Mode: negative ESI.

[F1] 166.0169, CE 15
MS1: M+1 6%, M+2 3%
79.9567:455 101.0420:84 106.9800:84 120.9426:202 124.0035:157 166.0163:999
Likely inorganic or metal-containing ion. It comes off at 47 s.

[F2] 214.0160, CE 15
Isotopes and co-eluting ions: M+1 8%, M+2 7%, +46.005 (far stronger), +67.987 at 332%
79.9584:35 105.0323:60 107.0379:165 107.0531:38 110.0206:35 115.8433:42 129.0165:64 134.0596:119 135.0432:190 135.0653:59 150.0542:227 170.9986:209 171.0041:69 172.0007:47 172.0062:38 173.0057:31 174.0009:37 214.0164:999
Best ion formula, uncertain: C8H8NO4S-. A better scan would help confirm this. It comes off at 76 s.

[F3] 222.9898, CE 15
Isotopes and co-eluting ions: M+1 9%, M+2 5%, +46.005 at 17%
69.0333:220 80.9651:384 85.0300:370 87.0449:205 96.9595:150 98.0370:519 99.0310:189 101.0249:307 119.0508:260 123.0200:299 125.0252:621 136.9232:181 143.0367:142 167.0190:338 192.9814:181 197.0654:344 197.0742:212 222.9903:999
Best ion formula, uncertain: C6H7O7S-. A better scan would help confirm this. It comes off at 69 s.
Annotated peaks: 69.0333 C4H5O- (loss of C2H2O6S); 80.9651 HO3S- (loss of C6H6O4); 85.0300 C4H5O2- (loss of C2H2O5S); 87.0449 C4H7O2- (loss of C2O5S); 96.9595 HO4S- (loss of C6H6O3); 101.0249 C4H5O3- (loss of C2H2O4S); 125.0252 C6H5O3- (loss of H2O4S); 192.9814 C5H5O6S- (loss of CH2O); 222.9903 precursor

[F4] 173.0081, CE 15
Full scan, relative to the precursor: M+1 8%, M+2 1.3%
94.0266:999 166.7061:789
Best ion formula, uncertain: C6H5O6-. A better scan would help confirm this. Some main peaks are unassigned, so the spectrum may be mixed. It comes off at 57 s.

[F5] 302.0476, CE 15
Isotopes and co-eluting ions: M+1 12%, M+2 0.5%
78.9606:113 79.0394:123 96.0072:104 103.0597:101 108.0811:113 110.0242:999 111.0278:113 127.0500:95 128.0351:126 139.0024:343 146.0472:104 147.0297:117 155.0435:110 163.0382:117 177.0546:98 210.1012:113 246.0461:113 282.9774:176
No confident formula. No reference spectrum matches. It comes off at 74 s.

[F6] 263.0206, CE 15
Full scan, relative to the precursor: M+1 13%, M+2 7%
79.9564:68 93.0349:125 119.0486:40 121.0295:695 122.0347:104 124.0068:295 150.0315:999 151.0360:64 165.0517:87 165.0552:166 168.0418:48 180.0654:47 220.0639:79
Best ion formula, uncertain: C9H11O7S-. It comes off at 78 s.
Annotated peaks: 93.0349 C6H5O- (loss of C3H6O6S); 121.0295 C7H5O2- (loss of C2H6O5S); 165.0552 C9H9O3- (loss of H2O4S)
Ranked candidates for C9H12O7S [M-H]-: COc1cc(C(O)CO)ccc1OS(=O)(=O)O 46%; something else 54%

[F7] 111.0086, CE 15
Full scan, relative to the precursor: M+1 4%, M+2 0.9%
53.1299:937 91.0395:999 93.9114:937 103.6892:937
Composition C5H3O3-; not identified further. A better scan would help confirm this. Some main peaks are unassigned, so the spectrum may be mixed. It comes off at 72 s.

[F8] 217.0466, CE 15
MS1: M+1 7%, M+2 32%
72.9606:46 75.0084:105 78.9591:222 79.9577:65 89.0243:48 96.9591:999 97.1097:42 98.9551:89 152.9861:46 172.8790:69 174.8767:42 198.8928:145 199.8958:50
Likely inorganic or metal-containing ion. It comes off at 45 s.

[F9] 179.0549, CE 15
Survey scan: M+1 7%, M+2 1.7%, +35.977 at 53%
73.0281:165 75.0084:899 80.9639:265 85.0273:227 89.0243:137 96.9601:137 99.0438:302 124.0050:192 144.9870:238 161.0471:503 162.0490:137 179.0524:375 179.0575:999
Likely formula C6H12O6 ([M-H]-, ion C6H11O6-). It comes off at 45 s.

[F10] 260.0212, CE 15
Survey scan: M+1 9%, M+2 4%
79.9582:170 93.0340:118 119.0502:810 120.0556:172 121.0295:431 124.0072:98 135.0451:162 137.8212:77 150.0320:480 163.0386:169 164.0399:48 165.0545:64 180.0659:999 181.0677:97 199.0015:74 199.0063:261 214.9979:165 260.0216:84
[M-H]- of C9H11NO6S, probably tyrosine O-sulfate, NC(Cc1ccc(OS(=O)(=O)O)cc1)C(=O)O. It comes off at 80 s.
Annotated peaks: 93.0340 C6H5O- (loss of C3H5NO5S); 119.0502 C8H7O- (loss of CH3NO5S); 121.0295 C7H5O2- (loss of C2H5NO4S); 124.0072 C2H6NO3S- (loss of C7H4O3); 135.0451 C8H7O2- (loss of CH3NO4S); 165.0545 C9H9O3- (loss of HNO3S); 180.0659 C9H10NO3- (*Oc1ccc(CC(N)C(=O)O)cc1); 199.0063 C8H7O4S- (loss of CH3NO2); 260.0216 precursor
Ranked candidates for C9H11NO6S [M-H]-: tyrosine O-sulfate, NC(Cc1ccc(OS(=O)(=O)O)cc1)C(=O)O 73%; something else 27%

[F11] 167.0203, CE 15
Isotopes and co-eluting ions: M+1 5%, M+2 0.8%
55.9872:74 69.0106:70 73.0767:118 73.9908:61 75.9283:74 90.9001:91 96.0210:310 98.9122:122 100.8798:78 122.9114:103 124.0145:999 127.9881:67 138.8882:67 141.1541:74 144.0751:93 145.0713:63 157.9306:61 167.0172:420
[M-H]- of C5H4N4O3; best candidate, uncertain: Uric acid, O=c1[nH]c(=O)c2[nH]c(O)nc2[nH]1. Likely class: Imidazopyrimidines. It comes off at 52 s.
Annotated peaks: 69.0106 C2HN2O- (loss of C3H2N2O2); 96.0210 C3H2N3O- (loss of C2HNO2); 124.0145 C4H2N3O2- (loss of HNCO)
Ranked candidates for C5H4N4O3 [M-H]-: Uric acid, O=c1[nH]c(=O)c2[nH]c(O)nc2[nH]1 61%; 2,4-dihydro-1H-pyrazolo[4,3-d]pyrimidine-3,5,7-trione, O=c1[nH]c(=O)c2[nH][nH]c(=O)c2[nH]1 6%; something else 33%

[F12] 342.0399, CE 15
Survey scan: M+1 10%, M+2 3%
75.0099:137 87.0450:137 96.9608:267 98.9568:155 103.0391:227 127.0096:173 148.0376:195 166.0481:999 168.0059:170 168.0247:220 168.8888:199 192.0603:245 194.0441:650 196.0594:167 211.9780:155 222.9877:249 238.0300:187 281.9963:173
Candidate ion formulas, none certain: C12H12N3O7S- (87% of fragment height). Top candidate: [M-H]- of C12H13N3O7S. Under C12H12N3O7S-: main product ions: 238.0300 C9H8N3O3S-, 192.0603 C9H10N3S-, 168.0247 C6H6N3OS-, 96.9608 HO4S-, 87.0450 C4H7O2-, 75.0099 C2H3O3-. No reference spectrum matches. It comes off at 73 s.

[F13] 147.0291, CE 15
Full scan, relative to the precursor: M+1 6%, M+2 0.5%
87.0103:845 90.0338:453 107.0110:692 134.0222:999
Best ion formula, uncertain: C5H7O5-. A better scan would help confirm this. Some main peaks are unassigned, so the spectrum may be mixed. It comes off at 82 s.

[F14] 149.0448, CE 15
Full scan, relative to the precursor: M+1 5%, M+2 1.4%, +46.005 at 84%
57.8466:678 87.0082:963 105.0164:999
Best ion formula, uncertain: C5H9O5-. A better scan would help confirm this. It comes off at 50 s.

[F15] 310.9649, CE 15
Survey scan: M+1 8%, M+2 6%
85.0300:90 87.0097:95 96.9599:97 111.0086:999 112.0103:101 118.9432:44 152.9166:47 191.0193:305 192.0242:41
Candidate ion formulas, none certain: C7H7N2O8S2- (67% of fragment height). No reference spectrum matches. It comes off at 60 s.

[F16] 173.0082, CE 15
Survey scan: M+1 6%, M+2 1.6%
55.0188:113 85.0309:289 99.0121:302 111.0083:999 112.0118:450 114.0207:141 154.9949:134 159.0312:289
Likely formula C6H6O6 ([M-H]-, ion C6H5O6-). It comes off at 48 s.
Annotated peaks: 55.0188 C3H3O- (loss of C3H2O5); 85.0309 C4H5O2- (loss of C2O4); 111.0083 C5H3O3- (loss of CH2O3)

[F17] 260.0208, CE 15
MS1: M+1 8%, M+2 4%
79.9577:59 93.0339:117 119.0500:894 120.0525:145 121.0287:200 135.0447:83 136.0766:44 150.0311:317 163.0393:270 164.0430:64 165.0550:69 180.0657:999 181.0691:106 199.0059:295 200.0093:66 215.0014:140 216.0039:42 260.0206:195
[M-H]- of C9H11NO6S, probably tyrosine O-sulfate, NC(Cc1ccc(OS(=O)(=O)O)cc1)C(=O)O. Likely class: Carboxylic acids and derivatives. It comes off at 52 s.
Annotated peaks: 93.0339 C6H5O- (loss of C3H5NO5S); 119.0500 C8H7O- (loss of CH3NO5S); 121.0287 C7H5O2- (loss of C2H5NO4S); 135.0447 C8H7O2- (loss of CH3NO4S); 136.0766 C8H10NO- (loss of CO5S); 163.0393 C9H7O3- (loss of H3NO3S); 165.0550 C9H9O3- (loss of HNO3S); 180.0657 C9H10NO3- (*Oc1ccc(CC(N)C(=O)O)cc1); 199.0059 C8H7O4S- (loss of CH3NO2); 215.0014 C8H7O5S- (loss of CH3NO); 260.0206 precursor
Ranked candidates for C9H11NO6S [M-H]-: tyrosine O-sulfate, NC(Cc1ccc(OS(=O)(=O)O)cc1)C(=O)O 75%; something else 25%

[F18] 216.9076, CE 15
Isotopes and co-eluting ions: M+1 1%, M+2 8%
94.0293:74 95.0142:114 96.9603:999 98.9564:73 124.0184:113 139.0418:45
Likely inorganic or metal-containing ion. It comes off at 56 s.

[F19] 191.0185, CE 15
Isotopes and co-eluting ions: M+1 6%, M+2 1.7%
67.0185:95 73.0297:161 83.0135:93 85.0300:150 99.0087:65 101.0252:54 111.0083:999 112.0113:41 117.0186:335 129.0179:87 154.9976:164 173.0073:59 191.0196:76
[M-H]- of C6H8O7; best candidate, uncertain: Citric acid, O=C(O)CC(O)(CC(=O)O)C(=O)O. A better scan would help confirm this. It comes off at 47 s.
Annotated peaks: 67.0185 C4H3O- (loss of C2H4O6); 73.0297 C3H5O2- (loss of C3H2O5); 83.0135 C4H3O2- (loss of C2H4O5); 85.0300 C4H5O2- (loss of C2H2O5); 99.0087 C4H3O3- (loss of C2H4O4); 101.0252 C4H5O3- (loss of C2H2O4); 111.0083 C5H3O3- (loss of CH4O4); 117.0186 C4H5O4- (loss of C2H2O3); 191.0196 precursor
Ranked candidates for C6H8O7 [M-H]-: Citric acid, O=C(O)CC(O)(CC(=O)O)C(=O)O 53%; 2-(dioxiran-3-ylmethyl)-2-hydroxybutanedioic acid, O=C(O)CC(O)(CC1OO1)C(=O)O 4%; something else 43%

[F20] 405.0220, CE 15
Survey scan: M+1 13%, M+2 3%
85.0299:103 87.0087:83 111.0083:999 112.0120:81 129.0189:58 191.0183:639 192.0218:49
No confident formula. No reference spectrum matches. It comes off at 60 s.

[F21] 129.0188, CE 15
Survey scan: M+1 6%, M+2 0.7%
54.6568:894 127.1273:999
Composition C5H5O4-; not identified further. This ion alone may not settle the call. Some main peaks are unassigned, so the spectrum may be mixed. It comes off at 53 s.

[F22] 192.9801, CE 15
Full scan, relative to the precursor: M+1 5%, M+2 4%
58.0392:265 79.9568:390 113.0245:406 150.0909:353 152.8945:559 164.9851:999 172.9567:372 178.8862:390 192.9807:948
Composition C5H5O6S-; not identified further. A better scan would help confirm this. It comes off at 80 s.

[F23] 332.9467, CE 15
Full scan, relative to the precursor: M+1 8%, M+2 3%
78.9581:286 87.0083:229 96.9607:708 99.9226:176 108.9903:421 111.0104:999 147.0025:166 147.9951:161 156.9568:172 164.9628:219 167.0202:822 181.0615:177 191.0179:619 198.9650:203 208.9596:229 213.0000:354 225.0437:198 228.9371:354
No confident formula. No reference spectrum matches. It comes off at 62 s.

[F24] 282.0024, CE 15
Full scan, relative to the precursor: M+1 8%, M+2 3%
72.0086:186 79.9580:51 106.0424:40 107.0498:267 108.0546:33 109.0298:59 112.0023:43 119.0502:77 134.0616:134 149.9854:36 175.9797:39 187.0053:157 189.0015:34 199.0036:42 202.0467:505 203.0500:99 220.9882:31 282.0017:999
Neutral losses: SO3 to 202.0467. No confident formula. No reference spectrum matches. It comes off at 75 s.

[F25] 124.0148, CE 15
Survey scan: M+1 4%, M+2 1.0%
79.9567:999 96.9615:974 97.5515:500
Best ion formula, uncertain: C4H2N3O2-. Possibly formed in the source. Some main peaks are unassigned, so the spectrum may be mixed. It comes off at 54 s.

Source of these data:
MS platform: Waters SYNAPT G2-S
